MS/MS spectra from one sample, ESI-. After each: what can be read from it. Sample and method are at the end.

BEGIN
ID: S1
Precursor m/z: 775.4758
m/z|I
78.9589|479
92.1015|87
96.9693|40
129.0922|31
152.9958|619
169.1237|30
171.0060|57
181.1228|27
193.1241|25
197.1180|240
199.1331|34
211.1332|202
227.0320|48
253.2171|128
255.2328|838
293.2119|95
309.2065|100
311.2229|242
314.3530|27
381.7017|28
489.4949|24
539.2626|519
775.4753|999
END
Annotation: Best ion formula, uncertain: C40H72O12P-. CE 27.5.
Peak formulas, by exact mass: 78.9589 = O3P-; 96.9693 = H2O4P-; 152.9958 = C3H6O5P-; 171.0060 = C3H8O6P-; 197.1180 = C11H17O3-; 199.1331 = C11H19O3-; 211.1332 = C12H19O3-; 227.0320 = C6H12O7P-; 253.2171 = C16H29O2-; 255.2328 = C16H31O2-; 293.2119 = C18H29O3-; 309.2065 = C18H29O4-; 311.2229 = C18H31O4-; 539.2626 = C24H44O11P-; 775.4753 = C40H72O12P- (precursor)

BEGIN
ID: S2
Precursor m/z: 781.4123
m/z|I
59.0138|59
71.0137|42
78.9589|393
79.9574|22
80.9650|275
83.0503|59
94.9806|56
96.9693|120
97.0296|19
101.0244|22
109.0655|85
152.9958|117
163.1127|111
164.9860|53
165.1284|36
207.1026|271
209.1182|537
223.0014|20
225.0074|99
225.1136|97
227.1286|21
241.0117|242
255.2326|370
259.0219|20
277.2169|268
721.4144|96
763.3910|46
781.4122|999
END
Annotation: Tentatively the lipid PI 28:2;O2 (C37H67O15P, [M-H]-). CE 27.5.
Peak formulas, by exact mass: 59.0138 = C2H3O2-; 71.0137 = C3H3O2-; 78.9589 = O3P-; 83.0503 = C5H7O-; 96.9693 = H2O4P-; 101.0244 = C4H5O3-; 109.0655 = C7H9O-; 152.9958 = C3H6O5P-; 163.1127 = C11H15O-; 165.1284 = C11H17O-; 207.1026 = C12H15O3-; 209.1182 = C12H17O3-; 225.1136 = C12H17O4-; 241.0117 = C6H10O8P-; 255.2326 = C16H31O2-; 277.2169 = C18H29O2-; 781.4122 = C37H66O15P- (precursor)

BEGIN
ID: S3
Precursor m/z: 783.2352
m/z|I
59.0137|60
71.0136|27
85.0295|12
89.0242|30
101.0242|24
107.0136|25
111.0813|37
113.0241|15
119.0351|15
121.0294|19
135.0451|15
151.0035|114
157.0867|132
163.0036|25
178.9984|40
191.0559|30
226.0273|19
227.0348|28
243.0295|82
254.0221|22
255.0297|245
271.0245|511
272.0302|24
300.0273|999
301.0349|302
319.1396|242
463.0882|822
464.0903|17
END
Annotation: Best ion formula, uncertain: C35H43O20-. CE 27.5.
Peak formulas, by exact mass: 59.0137 = C2H3O2-; 157.0867 = C8H13O3-; 243.0295 = C13H7O5-; 300.0273 = C15H8O7-•; 301.0349 = C15H9O7-; 319.1396 = C14H23O8-; 463.0882 = C21H19O12-

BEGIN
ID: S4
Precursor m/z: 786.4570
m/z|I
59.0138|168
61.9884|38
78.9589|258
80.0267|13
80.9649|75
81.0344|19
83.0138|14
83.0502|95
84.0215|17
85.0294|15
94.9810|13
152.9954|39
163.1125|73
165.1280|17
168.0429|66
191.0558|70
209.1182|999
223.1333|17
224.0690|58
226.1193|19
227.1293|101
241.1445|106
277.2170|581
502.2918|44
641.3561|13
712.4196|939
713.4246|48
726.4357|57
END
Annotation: By mass alone: 163.1125 C11H15O-, 83.0502 C5H7O-, 59.0138 C2H3O2-. CE 27.5.

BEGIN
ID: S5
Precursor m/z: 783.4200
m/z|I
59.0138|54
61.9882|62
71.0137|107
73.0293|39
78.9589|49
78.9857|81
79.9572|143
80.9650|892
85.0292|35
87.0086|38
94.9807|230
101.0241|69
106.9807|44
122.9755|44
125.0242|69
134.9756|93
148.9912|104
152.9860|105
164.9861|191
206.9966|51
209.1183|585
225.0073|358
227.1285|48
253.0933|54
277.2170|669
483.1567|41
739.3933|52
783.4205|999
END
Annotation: By mass alone: 125.0242 C6H5O3-, 101.0241 C4H5O3-, 71.0137 C3H3O2-, 59.0138 C2H3O2-. CE 27.5.

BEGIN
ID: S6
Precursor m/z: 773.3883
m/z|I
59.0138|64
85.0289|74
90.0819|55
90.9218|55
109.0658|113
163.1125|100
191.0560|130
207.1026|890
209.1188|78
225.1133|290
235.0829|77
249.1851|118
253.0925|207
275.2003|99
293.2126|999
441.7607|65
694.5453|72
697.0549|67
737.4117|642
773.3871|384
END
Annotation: Mass differences fit HCl to 737.4117. By mass alone: 163.1125 C11H15O-, 109.0658 C7H9O-, 85.0289 C4H5O2-, 59.0138 C2H3O2-. CE 27.5.

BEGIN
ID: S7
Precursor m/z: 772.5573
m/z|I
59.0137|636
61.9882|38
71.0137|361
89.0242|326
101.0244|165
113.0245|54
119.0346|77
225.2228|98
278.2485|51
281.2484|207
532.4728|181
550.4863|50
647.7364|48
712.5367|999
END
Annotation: Tentatively the lipid HexCer 34:2;O3 (C40H75NO9, [M+CH3COO]-). CE 27.5.
Peak formulas, by exact mass: 59.0137 = C2H3O2-; 71.0137 = C3H3O2-; 89.0242 = C3H5O3-; 101.0244 = C4H5O3-; 113.0245 = C5H5O3-; 119.0346 = C4H7O4-; 225.2228 = C15H29O-; 278.2485 = C18H32NO-; 281.2484 = C18H33O2-; 532.4728 = C34H62NO3-; 712.5367 = C40H74NO9- (C2H4O2 lost)

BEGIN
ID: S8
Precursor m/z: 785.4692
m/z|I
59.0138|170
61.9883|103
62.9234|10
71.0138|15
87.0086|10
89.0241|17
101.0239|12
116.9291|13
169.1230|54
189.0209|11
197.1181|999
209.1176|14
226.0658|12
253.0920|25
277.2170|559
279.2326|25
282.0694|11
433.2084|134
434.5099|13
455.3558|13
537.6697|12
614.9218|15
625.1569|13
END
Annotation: By mass alone: 169.1230 C10H17O2-, 59.0138 C2H3O2-. CE 27.5.

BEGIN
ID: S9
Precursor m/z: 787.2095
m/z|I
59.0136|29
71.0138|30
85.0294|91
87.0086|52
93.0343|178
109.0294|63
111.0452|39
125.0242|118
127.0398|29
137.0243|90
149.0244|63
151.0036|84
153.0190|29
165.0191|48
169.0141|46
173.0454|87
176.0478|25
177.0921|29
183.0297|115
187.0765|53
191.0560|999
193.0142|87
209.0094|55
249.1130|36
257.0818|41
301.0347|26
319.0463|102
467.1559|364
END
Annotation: By mass alone: 173.0454 C7H9O5-, 125.0242 C6H5O3-, 109.0294 C6H5O2-, 93.0343 C6H5O-, 87.0086 C3H3O3-, 85.0294 C4H5O2-. Often a marker: 93.0343 (phenolate); isomers are possible. CE 27.5.

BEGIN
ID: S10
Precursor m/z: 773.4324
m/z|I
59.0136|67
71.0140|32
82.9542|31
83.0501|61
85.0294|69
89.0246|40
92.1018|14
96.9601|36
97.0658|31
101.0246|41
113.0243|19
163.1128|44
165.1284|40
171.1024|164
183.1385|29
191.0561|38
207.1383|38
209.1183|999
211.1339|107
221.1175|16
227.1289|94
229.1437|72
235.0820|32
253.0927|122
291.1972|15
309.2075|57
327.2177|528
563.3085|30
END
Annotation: Best ion formula, uncertain: C39H65O15-. CE 27.5.
Peak formulas, by exact mass: 59.0136 = C2H3O2-; 83.0501 = C5H7O-; 85.0294 = C4H5O2-; 89.0246 = C3H5O3-; 101.0246 = C4H5O3-; 163.1128 = C11H15O-; 165.1284 = C11H17O-; 171.1024 = C9H15O3-; 209.1183 = C12H17O3-; 211.1339 = C12H19O3-; 227.1289 = C12H19O4-; 229.1437 = C12H21O4-; 253.0927 = C9H17O8-; 309.2075 = C18H29O4-; 327.2177 = C18H31O5-

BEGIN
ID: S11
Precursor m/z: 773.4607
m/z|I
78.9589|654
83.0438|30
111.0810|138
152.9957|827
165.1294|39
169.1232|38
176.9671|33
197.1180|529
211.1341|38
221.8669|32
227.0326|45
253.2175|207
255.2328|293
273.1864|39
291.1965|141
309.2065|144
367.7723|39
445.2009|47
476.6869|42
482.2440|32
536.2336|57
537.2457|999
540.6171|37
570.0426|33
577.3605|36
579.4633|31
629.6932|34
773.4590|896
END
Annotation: Best ion formula, uncertain: C40H70O12P-. CE 27.5.
Peak formulas, by exact mass: 78.9589 = O3P-; 111.0810 = C7H11O-; 152.9957 = C3H6O5P-; 197.1180 = C11H17O3-; 227.0326 = C6H12O7P-; 253.2175 = C16H29O2-; 255.2328 = C16H31O2-; 291.1965 = C18H27O3-; 309.2065 = C18H29O4-; 537.2457 = C24H42O11P-; 773.4590 = C40H70O12P- (precursor)

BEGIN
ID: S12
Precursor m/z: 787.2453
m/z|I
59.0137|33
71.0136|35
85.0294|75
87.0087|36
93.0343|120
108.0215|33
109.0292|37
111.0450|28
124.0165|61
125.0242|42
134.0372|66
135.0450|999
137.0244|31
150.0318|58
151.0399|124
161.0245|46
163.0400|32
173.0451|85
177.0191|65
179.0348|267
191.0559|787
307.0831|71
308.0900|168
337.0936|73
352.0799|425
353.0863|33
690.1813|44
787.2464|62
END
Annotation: By mass alone: 93.0343 C6H5O-, 85.0294 C4H5O2-. CE 27.5.

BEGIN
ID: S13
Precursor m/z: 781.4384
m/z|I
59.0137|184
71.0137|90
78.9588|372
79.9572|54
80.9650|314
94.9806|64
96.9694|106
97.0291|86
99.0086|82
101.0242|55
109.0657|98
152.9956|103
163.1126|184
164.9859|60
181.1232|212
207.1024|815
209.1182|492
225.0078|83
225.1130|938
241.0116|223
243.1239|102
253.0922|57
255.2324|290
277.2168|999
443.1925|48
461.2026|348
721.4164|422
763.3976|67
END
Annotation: Best ion formula, uncertain: C41H65O14-. CE 27.5.
Peak formulas, by exact mass: 59.0137 = C2H3O2-; 71.0137 = C3H3O2-; 97.0291 = C5H5O2-; 99.0086 = C4H3O3-; 101.0242 = C4H5O3-; 109.0657 = C7H9O-; 163.1126 = C11H15O-; 181.1232 = C11H17O2-; 207.1024 = C12H15O3-; 209.1182 = C12H17O3-; 225.1130 = C12H17O4-; 243.1239 = C12H19O5-; 253.0922 = C9H17O8-; 255.2324 = C16H31O2-; 277.2168 = C18H29O2-; 443.1925 = C21H31O10-; 461.2026 = C21H33O11-; 721.4164 = C39H61O12- (C2H4O2 lost)

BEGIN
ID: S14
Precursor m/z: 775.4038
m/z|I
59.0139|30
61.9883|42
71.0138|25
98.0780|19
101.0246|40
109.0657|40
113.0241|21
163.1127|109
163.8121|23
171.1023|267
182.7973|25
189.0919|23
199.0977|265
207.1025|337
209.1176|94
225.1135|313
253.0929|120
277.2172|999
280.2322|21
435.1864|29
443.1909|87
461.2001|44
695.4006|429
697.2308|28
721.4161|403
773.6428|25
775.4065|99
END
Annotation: By mass alone: 171.1023 C9H15O3-, 163.1127 C11H15O-. CE 27.5.

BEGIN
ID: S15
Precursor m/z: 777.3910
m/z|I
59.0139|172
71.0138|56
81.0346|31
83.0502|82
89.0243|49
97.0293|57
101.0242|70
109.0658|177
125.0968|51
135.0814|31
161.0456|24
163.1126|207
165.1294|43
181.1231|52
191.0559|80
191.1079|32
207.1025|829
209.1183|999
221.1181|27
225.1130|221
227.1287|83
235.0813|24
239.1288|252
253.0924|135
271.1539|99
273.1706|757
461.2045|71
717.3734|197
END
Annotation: By mass alone: 163.1126 C11H15O-, 125.0968 C8H13O-, 109.0658 C7H9O-, 101.0242 C4H5O3-, 97.0293 C5H5O2-, 83.0502 C5H7O-, 71.0138 C3H3O2-, 59.0139 C2H3O2-. CE 27.5.

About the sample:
Organism listed for the study: Nerium oleander
Mass spectrometer: Q Exactive
Title: Reference metabolome of Nerium oleander, several tissues, redundant spectra removed
